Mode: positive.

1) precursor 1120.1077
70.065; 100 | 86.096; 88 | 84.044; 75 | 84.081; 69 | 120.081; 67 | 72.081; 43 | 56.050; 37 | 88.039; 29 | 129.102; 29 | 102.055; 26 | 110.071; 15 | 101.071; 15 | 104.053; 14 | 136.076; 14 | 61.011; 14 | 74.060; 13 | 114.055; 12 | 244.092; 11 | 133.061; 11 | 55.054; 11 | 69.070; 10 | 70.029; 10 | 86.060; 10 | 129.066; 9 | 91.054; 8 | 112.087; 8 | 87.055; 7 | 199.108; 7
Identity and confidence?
Fragments with one fitting formula: 136.076 C8H10NO+, 129.102 C6H13N2O+, 129.066 C5H9N2O2+, 120.081 C8H10N+, 114.055 C5H8NO2+, 112.087 C5H10N3+, 110.071 C5H8N3+, 102.055 C4H8NO2+, 101.071 C4H9N2O+, 91.054 C7H7+, 88.039 C3H6NO2+, 87.055 C3H7N2O+, 86.096 C5H12N+, 86.060 C4H8NO+, 84.081 C5H10N+, 84.044 C4H6NO+, 74.060 C3H8NO+, 72.081 C4H10N+, 70.065 C4H8N+, 70.029 C3H4NO+, 69.070 C5H9+, 56.050 C3H6N+, 55.054 C4H7+. Formula: undetermined. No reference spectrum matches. tR 5.2 min.

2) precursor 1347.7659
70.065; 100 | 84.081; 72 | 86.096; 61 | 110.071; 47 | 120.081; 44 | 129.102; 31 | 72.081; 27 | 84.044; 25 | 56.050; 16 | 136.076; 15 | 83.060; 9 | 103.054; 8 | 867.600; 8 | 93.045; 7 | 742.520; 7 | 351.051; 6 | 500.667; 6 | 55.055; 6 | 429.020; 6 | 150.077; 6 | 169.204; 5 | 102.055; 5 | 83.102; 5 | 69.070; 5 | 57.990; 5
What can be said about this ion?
Fragments with one fitting formula: 136.076 C8H10NO+, 129.102 C6H13N2O+, 120.081 C8H10N+, 110.071 C5H8N3+, 103.054 C8H7+, 102.055 C4H8NO2+, 93.045 C5H5N2+, 86.096 C5H12N+, 84.081 C5H10N+, 84.044 C4H6NO+, 83.060 C4H7N2+, 72.081 C4H10N+, 70.065 C4H8N+, 56.050 C3H6N+, 55.055 C4H7+. Formula: undetermined. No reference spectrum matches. tR 5.2 min.

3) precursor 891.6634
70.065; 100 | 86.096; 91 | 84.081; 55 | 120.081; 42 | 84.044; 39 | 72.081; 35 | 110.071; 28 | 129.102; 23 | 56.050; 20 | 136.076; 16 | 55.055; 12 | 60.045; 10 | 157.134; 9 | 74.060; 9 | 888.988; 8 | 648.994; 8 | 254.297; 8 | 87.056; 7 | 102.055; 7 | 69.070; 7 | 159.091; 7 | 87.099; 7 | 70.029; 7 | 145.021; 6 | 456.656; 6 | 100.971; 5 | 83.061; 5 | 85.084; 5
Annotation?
Fragments with one fitting formula: 159.091 C10H11N2+, 136.076 C8H10NO+, 129.102 C6H13N2O+, 120.081 C8H10N+, 110.071 C5H8N3+, 102.055 C4H8NO2+, 87.056 C3H7N2O+, 86.096 C5H12N+, 84.081 C5H10N+, 84.044 C4H6NO+, 83.061 C4H7N2+, 74.060 C3H8NO+, 72.081 C4H10N+, 70.065 C4H8N+, 70.029 C3H4NO+, 69.070 C5H9+, 60.045 C2H6NO+, 56.050 C3H6N+, 55.055 C4H7+. Formula: undetermined. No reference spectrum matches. tR 5.2 min.

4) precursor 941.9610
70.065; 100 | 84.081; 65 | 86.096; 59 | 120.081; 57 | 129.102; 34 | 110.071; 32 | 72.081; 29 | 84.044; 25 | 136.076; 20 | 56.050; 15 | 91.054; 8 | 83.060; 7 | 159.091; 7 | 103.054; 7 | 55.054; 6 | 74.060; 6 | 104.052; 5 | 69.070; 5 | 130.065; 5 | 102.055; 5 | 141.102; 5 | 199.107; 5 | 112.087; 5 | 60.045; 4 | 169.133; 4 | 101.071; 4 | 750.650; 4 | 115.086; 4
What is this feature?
Fragments with one fitting formula: 159.091 C10H11N2+, 136.076 C8H10NO+, 130.065 C9H8N+, 129.102 C6H13N2O+, 120.081 C8H10N+, 110.071 C5H8N3+, 103.054 C8H7+, 102.055 C4H8NO2+, 91.054 C7H7+, 86.096 C5H12N+, 84.081 C5H10N+, 84.044 C4H6NO+, 83.060 C4H7N2+, 74.060 C3H8NO+, 72.081 C4H10N+, 70.065 C4H8N+, 69.070 C5H9+, 56.050 C3H6N+, 55.054 C4H7+. Formula: undetermined. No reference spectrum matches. tR 5.3 min.

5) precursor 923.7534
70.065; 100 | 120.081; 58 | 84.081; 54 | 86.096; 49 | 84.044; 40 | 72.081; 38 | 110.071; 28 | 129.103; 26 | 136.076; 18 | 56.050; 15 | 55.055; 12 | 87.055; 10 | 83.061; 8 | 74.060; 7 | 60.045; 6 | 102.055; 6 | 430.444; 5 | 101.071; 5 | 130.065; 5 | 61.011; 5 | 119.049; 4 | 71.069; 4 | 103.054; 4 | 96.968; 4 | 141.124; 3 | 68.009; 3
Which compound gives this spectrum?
Fragments with one fitting formula: 136.076 C8H10NO+, 129.103 C6H13N2O+, 120.081 C8H10N+, 110.071 C5H8N3+, 102.055 C4H8NO2+, 87.055 C3H7N2O+, 86.096 C5H12N+, 84.081 C5H10N+, 84.044 C4H6NO+, 83.061 C4H7N2+, 74.060 C3H8NO+, 72.081 C4H10N+, 70.065 C4H8N+, 60.045 C2H6NO+, 56.050 C3H6N+, 55.055 C4H7+. Formula: undetermined. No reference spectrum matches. tR 5.4 min.

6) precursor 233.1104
151.032; 100 = C7H7N2S+ | 233.111; 94 = precursor | 55.054; 12 = C4H7+ | 91.068; 8 | 182.052; 7 | 178.917; 6 | 216.857; 6 | 133.992; 6 | 181.874; 5
Best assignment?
Ion C13H17N2S+, likely [M+H]+ of C13H16N2S; structure open. This scan alone may not settle the call. (p = 0.86). tR 5.7 min.
Ranked candidates for C13H16N2S [M+H]+: N-Cyclohexyl-1,3-benzothiazol-2-amine, c1ccc2sc(NC3CCCCC3)nc2c1 (0.15); something else (0.85)

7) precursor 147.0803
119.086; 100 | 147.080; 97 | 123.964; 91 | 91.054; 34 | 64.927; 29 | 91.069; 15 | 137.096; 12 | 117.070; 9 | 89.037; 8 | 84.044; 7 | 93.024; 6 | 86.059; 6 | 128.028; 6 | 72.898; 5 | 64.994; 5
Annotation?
The ion is C10H11O+. tR 6.9 min.

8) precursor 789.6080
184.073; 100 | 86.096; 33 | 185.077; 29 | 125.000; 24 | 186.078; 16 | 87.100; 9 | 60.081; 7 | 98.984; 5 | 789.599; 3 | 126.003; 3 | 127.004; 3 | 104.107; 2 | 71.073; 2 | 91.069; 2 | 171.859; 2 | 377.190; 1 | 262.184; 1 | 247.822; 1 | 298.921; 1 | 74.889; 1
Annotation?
Fragments with one fitting formula: 86.096 C5H12N+, 60.081 C3H10N+. Formula: undetermined. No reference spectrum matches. tR 8.0 min.

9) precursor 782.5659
184.073; 100 | 86.096; 58 = C5H12N+ | 146.982; 43 = C2H5NaO4P+ | 782.566; 37 = precursor | 599.496; 25 | 723.492; 24 = C39H73NaO8P+ | 125.000; 20 | 91.062; 14 | 522.339; 8 | 69.070; 8 = C5H9+ | 71.073; 8 | 60.081; 7 = C3H10N+ | 95.085; 7 = C7H11+ | 375.913; 7 | 774.238; 7 | 205.022; 7 | 94.939; 6 | 72.930; 6 | 127.020; 5
What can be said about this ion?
The ion is C42H82NNaO8P+. This scan alone may not settle the call. (p = 0.92). tR 9.0 min.

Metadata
Species: Mus musculus
Mass spectrometer: Q Exactive
Sample: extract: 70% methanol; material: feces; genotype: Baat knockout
Project: BAAT knockout mouse metabolome
Keywords: Mouse, bile acid, BAAT
MassIVE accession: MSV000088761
